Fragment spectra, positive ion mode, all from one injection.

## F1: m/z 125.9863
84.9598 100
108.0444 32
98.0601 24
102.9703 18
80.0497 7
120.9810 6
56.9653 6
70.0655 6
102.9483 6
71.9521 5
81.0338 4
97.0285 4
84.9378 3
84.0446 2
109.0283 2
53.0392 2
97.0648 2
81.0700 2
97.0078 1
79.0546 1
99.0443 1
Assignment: Probably not a sample metabolite as such: calcium adduct ion, CaC3H4NO2+. (p = 0.65). Retention time: 0.7 min.

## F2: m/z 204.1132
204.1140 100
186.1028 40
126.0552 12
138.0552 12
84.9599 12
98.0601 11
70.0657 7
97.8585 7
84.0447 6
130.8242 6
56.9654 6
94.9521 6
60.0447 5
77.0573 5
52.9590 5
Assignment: Ion formula probably C11H14N3O+. (p = 0.70). Retention time: 0.7 min.
Annotated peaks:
- 60.0447 C2H6NO+
- 70.0657 C4H8N+
- 84.0447 C4H6NO+
- 98.0601 C5H8NO+
- 186.1028 C11H12N3+ (loss of H2O)
- 204.1140 C11H14N3O+ precursor

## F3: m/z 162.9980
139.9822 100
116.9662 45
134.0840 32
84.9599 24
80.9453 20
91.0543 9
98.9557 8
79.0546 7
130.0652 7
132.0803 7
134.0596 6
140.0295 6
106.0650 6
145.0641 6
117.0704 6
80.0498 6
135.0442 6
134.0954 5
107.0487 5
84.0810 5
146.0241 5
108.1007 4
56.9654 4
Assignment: Reads as inorganic or metal-containing ion. (p = 0.80). Retention time: 0.7 min.

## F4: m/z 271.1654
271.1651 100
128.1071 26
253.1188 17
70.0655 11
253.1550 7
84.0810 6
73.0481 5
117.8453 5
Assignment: Ion formula probably C13H23N2O4+. (p = 0.51). Retention time: 0.6 min.
Chance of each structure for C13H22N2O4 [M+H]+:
- CC1CN(CC(=O)N2CCCC2C(=O)O)CC(C)O1, p=0.20
- something else, p=0.80
Annotated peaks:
- 70.0655 C4H8N+
- 84.0810 C5H10N+
- 128.1071 C7H14NO+
- 253.1550 C13H21N2O3+ (loss of H2O)
- 271.1651 C13H23N2O4+ precursor

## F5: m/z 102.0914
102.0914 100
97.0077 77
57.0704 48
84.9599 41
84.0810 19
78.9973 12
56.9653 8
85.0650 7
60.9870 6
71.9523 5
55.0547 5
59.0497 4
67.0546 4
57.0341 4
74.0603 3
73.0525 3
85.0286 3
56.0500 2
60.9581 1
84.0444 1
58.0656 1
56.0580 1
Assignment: The ion is C5H12NO+. Retention time: 0.7 min.

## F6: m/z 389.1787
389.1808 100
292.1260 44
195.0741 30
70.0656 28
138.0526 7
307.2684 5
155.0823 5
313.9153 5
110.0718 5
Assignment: Tentatively NCC(=O)N1CCCC1C(=O)N1CCCC1C(=O)N1CCCC1C(=O)O or a related isomer (C17H26N4O5, [M+Na]+). Likely class: Polypeptides. (p = 0.52). Retention time: 0.6 min.
Chance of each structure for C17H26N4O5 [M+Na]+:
- NCC(=O)N1CCCC1C(=O)N1CCCC1C(=O)N1CCCC1C(=O)O, p=0.52
- something else, p=0.48
Annotated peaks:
- 70.0656 C4H8N+
- 110.0718 C5H8N3+
- 138.0526 C5H9NNaO2+
- 195.0741 C7H12N2NaO3+
- 292.1260 C12H19N3NaO4+ (loss of C5H7NO)
- 389.1808 C17H26N4NaO5+ precursor

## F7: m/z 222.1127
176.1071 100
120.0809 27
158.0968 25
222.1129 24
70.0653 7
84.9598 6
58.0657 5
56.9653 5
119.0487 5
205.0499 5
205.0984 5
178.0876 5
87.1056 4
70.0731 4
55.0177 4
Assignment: Tentatively 2-(2-oxopropylamino)-3-phenylpropanoic acid, CC(=O)CNC(Cc1ccccc1)C(=O)O (C12H15NO3, [M+H]+). (p = 0.51). Retention time: 0.7 min.
Chance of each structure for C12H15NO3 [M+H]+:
- 2-(2-oxopropylamino)-3-phenylpropanoic acid, CC(=O)CNC(Cc1ccccc1)C(=O)O, p=0.51
- something else, p=0.49
Annotated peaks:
- 58.0657 C3H8N+
- 70.0653 C4H8N+
- 119.0487 C8H7O+
- 120.0809 C8H10N+
- 158.0968 C11H12N+ (loss of CH2O2 + H2O)
- 176.1071 C11H14NO+ (loss of CH2O2)
- 222.1129 C12H16NO3+ precursor

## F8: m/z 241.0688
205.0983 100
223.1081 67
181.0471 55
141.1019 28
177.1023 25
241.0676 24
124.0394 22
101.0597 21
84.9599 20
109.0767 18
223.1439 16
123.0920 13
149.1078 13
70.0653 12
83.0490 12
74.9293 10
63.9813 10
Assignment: Mass differences fit C2H4O2 to 181.0471. Fragments with one fitting formula: 124.0394 C6H6NO2+, 101.0597 C5H9O2+, 83.0490 C5H7O+, 70.0653 C4H8N+. Retention time: 0.7 min.

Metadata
Source: Homo sapiens
MS platform: Q Exactive
Extract: 80% methanol
Material: saliva
Time: 10:00 h
Title: SEED - Saliva Dataset
